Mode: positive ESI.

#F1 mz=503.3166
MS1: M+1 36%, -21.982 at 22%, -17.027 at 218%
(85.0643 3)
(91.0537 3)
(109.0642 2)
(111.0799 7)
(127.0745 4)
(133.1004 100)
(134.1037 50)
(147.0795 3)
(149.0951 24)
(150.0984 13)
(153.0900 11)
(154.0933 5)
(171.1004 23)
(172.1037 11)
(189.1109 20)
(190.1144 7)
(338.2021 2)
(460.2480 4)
Likely CCCc1ccc(C2OC(C(O)CO)C3OC(c4ccc(CCC)cc4)OC(CCC)C3O2)cc1 (C29H40O6, [M+NH4]+). Class: Benzene and substituted derivatives. The selected precursor is its M+1 isotope peak. Retention 4.1 min. Collision energy 27.

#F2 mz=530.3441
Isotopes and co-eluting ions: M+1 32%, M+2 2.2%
(85.0643 3)
(109.0641 2)
(111.0799 5) [C7H11O+]
(127.0747 3)
(133.1004 100) [C10H13+]
(147.0795 3)
(149.0951 22) [C10H13O+]
(153.0900 10) [C9H13O2+]
(171.1005 24) [C9H15O3+]
(189.1109 20) [C9H17O4+]
(337.1983 2)
(485.2864 3)
Ion C31H48NO6+, likely [M+NH4]+ of C31H44O6; structure open. Class: Benzene and substituted derivatives. Retention 4.1 min. Collision energy 27.

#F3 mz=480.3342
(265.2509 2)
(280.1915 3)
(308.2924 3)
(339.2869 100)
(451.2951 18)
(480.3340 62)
No confident formula. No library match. The spectrum may be mixed. Retention 4.1 min. Collision energy 27.

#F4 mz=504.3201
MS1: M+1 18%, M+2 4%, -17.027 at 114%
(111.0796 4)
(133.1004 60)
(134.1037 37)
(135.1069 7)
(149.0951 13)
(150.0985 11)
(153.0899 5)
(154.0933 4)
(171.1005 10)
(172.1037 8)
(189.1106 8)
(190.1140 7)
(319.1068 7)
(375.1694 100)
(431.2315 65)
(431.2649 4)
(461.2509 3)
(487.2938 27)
Tentative composition C29H44NO6+. The selected precursor is its M+2 isotope peak. Retention 4.1 min. Collision energy 27.

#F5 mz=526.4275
(88.0383 2)
(89.0593 79)
(131.0691 3)
(133.0852 100)
(177.1111 30)
(189.1691 2)
(195.1212 3)
(221.1364 3)
(239.1477 3)
(256.2617 53) [C16H34NO+]
(274.2721 4)
(283.1732 8) [C12H27O7+]
(297.1674 4)
(327.1991 55) [C14H31O8+]
(334.7718 2)
(341.3025 10)
(518.4488 2)
Tentative composition C27H60NO8+. Class: Organooxygen compounds. The spectrum may be mixed. Retention 4.1 min. Collision energy 27.

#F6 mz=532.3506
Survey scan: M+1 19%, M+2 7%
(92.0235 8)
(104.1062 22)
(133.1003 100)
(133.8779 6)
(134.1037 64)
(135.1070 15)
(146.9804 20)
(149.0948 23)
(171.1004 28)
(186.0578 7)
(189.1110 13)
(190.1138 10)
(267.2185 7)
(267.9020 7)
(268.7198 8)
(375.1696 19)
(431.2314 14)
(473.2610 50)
Fragments with one fitting formula: 133.1003 C10H13+, 104.1062 C5H14NO+. No confident formula. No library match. Retention 4.1 min. Collision energy 27.

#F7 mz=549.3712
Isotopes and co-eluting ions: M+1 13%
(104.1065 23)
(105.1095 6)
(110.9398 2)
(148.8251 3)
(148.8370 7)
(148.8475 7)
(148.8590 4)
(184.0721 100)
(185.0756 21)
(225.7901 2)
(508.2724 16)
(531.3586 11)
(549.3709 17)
Neutral losses: H2O to 531.3586. Fragments with one fitting formula: 104.1065 C5H14NO+. No confident formula. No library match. Retention 4.1 min. Collision energy 27.

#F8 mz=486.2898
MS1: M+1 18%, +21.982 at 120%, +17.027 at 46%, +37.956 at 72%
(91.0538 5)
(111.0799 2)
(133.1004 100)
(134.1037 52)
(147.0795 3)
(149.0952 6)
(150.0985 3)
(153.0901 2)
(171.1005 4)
[M+H]+ of C29H40O6; best candidate, uncertain: CCCc1ccc(C2OC(C(O)CO)C3OC(c4ccc(CCC)cc4)OC(CCC)C3O2)cc1. The selected precursor is its M+1 isotope peak. Retention 4.2 min. Collision energy 27.

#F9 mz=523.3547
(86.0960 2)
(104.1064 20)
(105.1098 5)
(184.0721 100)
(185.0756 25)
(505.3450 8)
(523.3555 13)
Tentative composition C26H53NO7P+. The selected precursor is its M+1 isotope peak. The spectrum may be mixed. Retention 4.2 min. Collision energy 27.

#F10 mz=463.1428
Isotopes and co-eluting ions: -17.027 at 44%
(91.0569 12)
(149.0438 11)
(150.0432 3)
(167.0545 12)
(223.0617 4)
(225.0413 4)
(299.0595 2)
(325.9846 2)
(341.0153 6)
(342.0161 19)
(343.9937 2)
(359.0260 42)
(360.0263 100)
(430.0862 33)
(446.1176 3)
Likely siloxane background ion. A better scan would help confirm this. Retention 4.2 min. Collision energy 27.

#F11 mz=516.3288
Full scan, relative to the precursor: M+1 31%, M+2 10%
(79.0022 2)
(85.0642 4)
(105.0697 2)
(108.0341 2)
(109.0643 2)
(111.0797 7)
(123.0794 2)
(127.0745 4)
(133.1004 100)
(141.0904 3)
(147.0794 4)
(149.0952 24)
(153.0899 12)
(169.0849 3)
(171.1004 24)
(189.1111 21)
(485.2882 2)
Fragments with one fitting formula: 133.1004 C10H13+. Candidate ion formulas, none certain: C30H46NO6+ (92% of fragment height); C25H46N3O8+ (89% of fragment height). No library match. Retention 4.2 min. Collision energy 27.

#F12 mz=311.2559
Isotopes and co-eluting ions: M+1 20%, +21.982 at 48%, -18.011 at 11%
(81.0695 42) [C6H9+]
(95.0850 62) [C7H11+]
(99.0799 87) [C6H11O+]
(109.1006 37) [C8H13+]
(113.0953 20) [C7H13O+]
(121.1004 20) [C9H13+]
(135.0433 25)
(135.1160 27) [C10H15+]
(147.1159 100) [C11H15+]
(165.1263 32) [C11H17O+]
(167.1419 22) [C11H19O+]
(173.1313 19)
(209.1160 45)
(237.1103 30)
(243.2088 36) [C18H27+ (loss of CH8O3)]
(261.2187 25) [C18H29O+ (loss of CH6O2)]
(279.2299 53) [C18H31O2+ (loss of CH4O)]
(293.2092 19)
A weak lead: FA 18:2;O methyl ester, C19H34O3, [M+H]+. Retention 4.2 min. Collision energy 27.

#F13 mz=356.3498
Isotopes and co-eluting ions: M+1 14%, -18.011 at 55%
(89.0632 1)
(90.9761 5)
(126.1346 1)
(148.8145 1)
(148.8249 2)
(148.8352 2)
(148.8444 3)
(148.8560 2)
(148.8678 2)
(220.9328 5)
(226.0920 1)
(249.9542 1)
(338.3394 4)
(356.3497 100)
Tentative composition C22H46NO2+. Retention 4.2 min. Collision energy 27.

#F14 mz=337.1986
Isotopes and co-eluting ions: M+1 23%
(79.0538 9) [C6H7+]
(81.0695 25) [C6H9+]
(85.0641 12) [C5H9O+]
(93.0693 14) [C7H9+]
(95.0849 16) [C7H11+]
(97.0641 5) [C6H9O+]
(99.0797 7) [C6H11O+]
(103.0746 6) [C5H11O2+]
(107.0849 7) [C8H11+]
(109.0640 15) [C7H9O+]
(111.0434 6) [C6H7O2+]
(111.0799 40) [C7H11O+]
(125.0953 8) [C8H13O+]
(127.0744 16) [C7H11O2+]
(133.1004 35) [C10H13+]
(149.0952 100) [C10H13O+]
(153.0901 27) [C9H13O2+]
(171.1001 14) [C9H15O3+]
Tentative composition C19H29O5+. Possibly formed in the source. Retention 4.2 min. Collision energy 27.

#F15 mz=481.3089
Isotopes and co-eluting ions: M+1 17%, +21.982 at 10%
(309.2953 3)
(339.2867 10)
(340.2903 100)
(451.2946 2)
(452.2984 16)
Composition C23H47NO7P+; not identified further. The selected precursor is its M+1 isotope peak. Retention 4.2 min. Collision energy 27.

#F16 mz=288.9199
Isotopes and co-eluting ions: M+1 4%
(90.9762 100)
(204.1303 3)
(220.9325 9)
Likely inorganic or metal-containing ion. Retention 4.2 min. Collision energy 27.

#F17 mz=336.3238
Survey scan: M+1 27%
(81.0693 49) [C6H9+]
(83.0852 55) [C6H11+]
(85.1006 43) [C6H13+]
(89.0591 40)
(95.0851 97) [C7H11+]
(97.1007 56) [C7H13+]
(103.0748 100)
(109.1005 56) [C8H13+]
(111.1161 21) [C8H15+]
(121.1003 27) [C9H13+]
(123.1160 38) [C9H15+]
(133.1002 21) [C10H13+]
(135.1158 25) [C10H15+]
(137.1318 21) [C10H17+]
(147.1158 25) [C11H15+]
(301.2871 50) [C22H37+ (loss of H2O + NH3)]
(319.2978 73) [C22H39O+ (loss of NH3)]
(336.3238 35) [C22H42NO+ precursor]
Composition C22H42NO+; not identified further. Retention 4.2 min. Collision energy 27.

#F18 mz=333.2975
(85.1008 100) [C6H13+]
(112.1413 9)
(115.0735 10) [C6H11O2+]
(117.0902 19) [C6H13O2+]
(135.0021 14)
(239.9719 10)
Ion C19H41O4+, likely [M+H]+ of C19H40O4; structure open. A better scan would help confirm this. The spectrum may be mixed. Retention 4.2 min. Collision energy 27.

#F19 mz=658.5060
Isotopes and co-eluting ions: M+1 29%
(87.0433 5) [C4H7O2+]
(89.0592 70) [C4H9O2+]
(133.0851 100) [C6H13O3+]
(177.1110 26) [C8H17O4+]
(199.8757 6)
(221.1372 6) [C10H21O5+]
(233.9367 5)
(276.9779 5)
(411.2881 5)
(459.2776 17) [C20H43O11+]
(557.0604 5)
Ion C33H72NO11+, likely [M+NH4]+ of C33H68O11; structure open. Class: Organooxygen compounds. Retention 4.2 min. Collision energy 27.
Structure candidates for C33H68O11 [M+NH4]+, most likely first: C13-Alcohol-10-ethoxylate, CCCCCCCCCCCCCOCCOCCOCCOCCOCCOCCOCCOCCOCCOCCO (23%) | CCCCCCCCCCCC(C)OCCOCCOCCOCCOCCOCCOCCOCCOCCOCCO (20%) | CC(C)CCCCCCCCCCOCCOCCOCCOCCOCCOCCOCCOCCOCCOCCO (5%) | something else (52%)

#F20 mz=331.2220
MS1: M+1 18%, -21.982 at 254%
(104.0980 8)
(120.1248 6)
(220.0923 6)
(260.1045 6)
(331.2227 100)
Composition C19H32NaO3+; not identified further. This ion alone may not settle the call. Retention 4.2 min. Collision energy 27.

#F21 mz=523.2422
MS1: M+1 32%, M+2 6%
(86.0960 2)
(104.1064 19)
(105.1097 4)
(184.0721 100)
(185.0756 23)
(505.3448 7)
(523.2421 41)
Fragments with one fitting formula: 104.1064 C5H14NO+. Candidate ion formulas, none certain: C27H36N2NaO7+ (75% of fragment height). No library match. Retention 4.2 min. Collision energy 27.

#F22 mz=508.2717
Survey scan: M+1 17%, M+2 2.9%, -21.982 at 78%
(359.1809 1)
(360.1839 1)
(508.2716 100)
[M+Na]+ of C29H40O6; a weak lead is CCCc1ccc(C2OC(C(O)CO)C3OC(c4ccc(CCC)cc4)OC(CCC)C3O2)cc1 or something close to it. The selected precursor is its M+1 isotope peak. Retention 4.2 min. Collision energy 27.

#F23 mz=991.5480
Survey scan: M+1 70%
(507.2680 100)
[2M+Na]+ of C29H40O6; best candidate, uncertain: CCCc1ccc(C2OC(C(O)CO)C3OC(c4ccc(CCC)cc4)OC(CCC)C3O2)cc1. This ion alone may not settle the call. Retention 4.2 min. Collision energy 27.

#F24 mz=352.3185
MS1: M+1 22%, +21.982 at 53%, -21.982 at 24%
(81.0695 72) [C6H9+]
(83.0849 18) [C6H11+]
(95.0851 94) [C7H11+]
(97.1005 19) [C7H13+]
(109.1006 80) [C8H13+]
(121.1003 16) [C9H13+]
(123.1161 49) [C9H15+]
(133.1001 12) [C10H13+]
(135.1160 14) [C10H15+]
(137.1316 24) [C10H17+]
(141.1264 14) [C9H17O+]
(142.1580 11)
(151.1469 11) [C11H19+]
(161.1314 19) [C12H17+]
(195.1733 12) [C13H23O+]
(299.2708 15) [C22H35+ (loss of 2 H2O + NH3)]
(317.2816 26) [C22H37O+ (loss of H2O + NH3)]
(335.2921 100) [C22H39O2+ (loss of NH3)]
A weak lead: FA 22:3, C22H38O2, [M+NH4]+. Retention 4.2 min. Collision energy 27.

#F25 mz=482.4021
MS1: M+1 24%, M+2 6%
(89.0593 82)
(133.0851 100)
(151.0958 4)
(177.1111 34)
(195.1215 6) [C8H19O5+]
(220.9333 2)
(239.1473 13) [C10H23O6+]
(283.1733 82) [C12H27O7+]
(288.9208 4)
(310.3091 5)
(339.2868 2)
(340.2915 4)
(341.2930 13)
(453.3002 2)
Ion C25H56NO7+, likely [M+NH4]+ of C25H52O7; structure open. Retention 4.2 min. Collision energy 27.
Structure candidates for C25H52O7 [M+NH4]+, most likely first: CCCCCCCCCCCCCOCCOCCOCCOCCOCCOCCO (13%) | CCCCCCCCCCCC(C)OCCOCCOCCOCCOCCOCCO (in silico) (7%) | something else (80%)

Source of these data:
Organism: Helicoverpa armigera
Instrument: Thermo Fusion Tribrid Orbitrap
Sample metadata: material: whole larvae; treatment: artificial diet (control); medium: artificial diet; method: positive mode; time: early response (0.5-6 h); chromatography: Reversed phase; ACQUITY UPLC HSS T3 (100 x 2.1mm,1.8um)
Data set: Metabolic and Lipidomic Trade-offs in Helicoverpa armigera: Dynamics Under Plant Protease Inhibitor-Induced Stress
